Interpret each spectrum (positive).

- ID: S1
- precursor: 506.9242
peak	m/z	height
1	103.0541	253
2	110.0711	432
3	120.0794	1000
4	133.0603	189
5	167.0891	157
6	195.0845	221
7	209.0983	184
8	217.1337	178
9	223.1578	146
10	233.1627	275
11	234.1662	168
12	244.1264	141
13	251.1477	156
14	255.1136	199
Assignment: Low-mass fragments fit 103.0541 C8H7+. No confident formula. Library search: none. Observed at 4.3 min.

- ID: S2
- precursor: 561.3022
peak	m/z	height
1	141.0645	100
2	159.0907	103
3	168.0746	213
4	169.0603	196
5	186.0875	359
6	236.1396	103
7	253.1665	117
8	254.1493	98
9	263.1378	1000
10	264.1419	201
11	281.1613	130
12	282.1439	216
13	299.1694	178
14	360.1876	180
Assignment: Low-mass fragments fit 159.0907 C10H11N2+. No confident formula. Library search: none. Observed at 4.3 min.

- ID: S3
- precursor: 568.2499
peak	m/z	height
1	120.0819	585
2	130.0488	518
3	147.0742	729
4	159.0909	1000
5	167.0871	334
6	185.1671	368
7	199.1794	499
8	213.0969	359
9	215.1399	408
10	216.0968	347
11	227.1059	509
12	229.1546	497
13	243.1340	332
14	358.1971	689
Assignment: Low-mass fragments fit 159.0909 C10H11N2+. No confident formula. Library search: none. Observed at 4.3 min.

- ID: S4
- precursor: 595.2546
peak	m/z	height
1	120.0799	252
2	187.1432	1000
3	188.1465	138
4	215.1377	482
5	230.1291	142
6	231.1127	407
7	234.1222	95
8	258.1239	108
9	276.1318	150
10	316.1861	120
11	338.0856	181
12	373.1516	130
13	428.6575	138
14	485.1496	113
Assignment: Low-mass fragments fit 120.0799 C8H10N+. No confident formula. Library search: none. Observed at 4.4 min.

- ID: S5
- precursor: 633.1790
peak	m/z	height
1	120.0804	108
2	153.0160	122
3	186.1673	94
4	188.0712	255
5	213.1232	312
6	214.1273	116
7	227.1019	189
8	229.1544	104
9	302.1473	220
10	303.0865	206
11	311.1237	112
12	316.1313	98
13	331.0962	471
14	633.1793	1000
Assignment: Low-mass fragments fit 120.0804 C8H10N+. No confident formula. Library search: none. Observed at 4.5 min.

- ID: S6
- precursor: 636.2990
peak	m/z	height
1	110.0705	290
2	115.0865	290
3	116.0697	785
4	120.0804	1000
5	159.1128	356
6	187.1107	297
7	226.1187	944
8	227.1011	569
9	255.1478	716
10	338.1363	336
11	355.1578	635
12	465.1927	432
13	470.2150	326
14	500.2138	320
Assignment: Low-mass fragments fit 120.0804 C8H10N+, 116.0697 C5H10NO2+, 115.0865 C5H11N2O+, 110.0705 C5H8N3+. No confident formula. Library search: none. Observed at 4.7 min.

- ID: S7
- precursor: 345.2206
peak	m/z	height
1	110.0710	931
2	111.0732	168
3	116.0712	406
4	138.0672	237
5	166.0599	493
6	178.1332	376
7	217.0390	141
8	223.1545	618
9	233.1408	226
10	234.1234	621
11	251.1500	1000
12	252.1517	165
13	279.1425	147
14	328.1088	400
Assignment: Likely magnesium adduct ion: MgC13H34N2O5Na+. Observed at 4.7 min.

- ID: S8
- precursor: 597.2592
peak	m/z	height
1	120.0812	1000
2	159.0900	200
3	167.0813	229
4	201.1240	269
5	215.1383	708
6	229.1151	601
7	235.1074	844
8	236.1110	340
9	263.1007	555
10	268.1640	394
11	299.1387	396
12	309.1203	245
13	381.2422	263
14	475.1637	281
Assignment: Low-mass fragments fit 120.0812 C8H10N+. No confident formula. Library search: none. Observed at 4.8 min.

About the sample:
Organisms in the study include: Homo sapiens, Rattus norvegicus
Acquired on: maXis
Preparation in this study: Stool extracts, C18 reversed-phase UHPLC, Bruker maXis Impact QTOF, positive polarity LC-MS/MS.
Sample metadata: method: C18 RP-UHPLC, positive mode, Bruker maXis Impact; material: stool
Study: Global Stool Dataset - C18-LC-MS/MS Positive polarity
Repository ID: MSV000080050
